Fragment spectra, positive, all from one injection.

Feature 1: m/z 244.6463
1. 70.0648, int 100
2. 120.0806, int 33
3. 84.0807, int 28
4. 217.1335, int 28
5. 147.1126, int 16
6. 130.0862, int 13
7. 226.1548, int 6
No confident formula. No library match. Eluted at 1.0 min.

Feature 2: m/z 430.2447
1. 430.2431, int 100 C22H32N5O4+ precursor
2. 70.0648, int 52 C4H8N+
3. 84.0804, int 49 C5H10N+
4. 302.1494, int 30 C16H20N3O3+
5. 188.0702, int 19 C11H10NO2+
6. 226.1544, int 16 C11H20N3O2+
7. 129.1019, int 12 C6H13N2O+
8. 205.0969, int 10 C11H13N2O2+
9. 209.1283, int 8 C11H17N2O2+
10. 232.0608, int 7
11. 165.1384, int 6 C10H17N2+
12. 412.2337, int 5 C22H30N5O3+ (loss of H2O)
13. 101.1076, int 2 C5H13N2+
14. 111.0908, int 2 C6H11N2+
[M+H]+ of C22H31N5O4; probably NCCCCC(N)C(=O)N1CCCC1C(=O)NC(Cc1c[nH]c2ccccc12)C(=O)O or a near isomer. Class: Carboxylic acids and derivatives. Confidence 0.75. Eluted at 1.2 min.
Structure candidates for C22H31N5O4 [M+H]+, most likely first: NCCCCC(N)C(=O)N1CCCC1C(=O)NC(Cc1c[nH]c2ccccc12)C(=O)O (75%); something else (25%)

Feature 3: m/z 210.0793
1. 210.0793, int 100 C7H16NO4S+ precursor
2. 70.0647, int 12 C4H8N+
3. 123.0106, int 11 C3H7O3S+ (loss of C4H9NO)
4. 100.0755, int 6 C5H10NO+ methylene-morpholinium
5. 154.0728, int 5
Likely 3[N-Morpholino]propane sulfonic acid, O=S(=O)(O)CCCN1CCOCC1 (C7H15NO4S, [M+H]+). Confidence 0.83. Eluted at 1.5 min.
Structure candidates for C7H15NO4S [M+H]+, most likely first: 3[N-Morpholino]propane sulfonic acid, O=S(=O)(O)CCCN1CCOCC1 (83%); something else (17%)

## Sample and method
Organism: Burkholderia cenocepacia
MS platform: impact II
Study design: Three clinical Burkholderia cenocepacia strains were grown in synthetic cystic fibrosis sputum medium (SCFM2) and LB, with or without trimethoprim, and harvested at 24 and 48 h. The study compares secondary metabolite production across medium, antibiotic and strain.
Extract: C18 solid-phase extraction
Treatment: vehicle (DMSO)
Time: 48 h
Medium: LB
Strain: K56-2
Dataset: Burkholderia trimethoprim SCFM2vsLB
Accession: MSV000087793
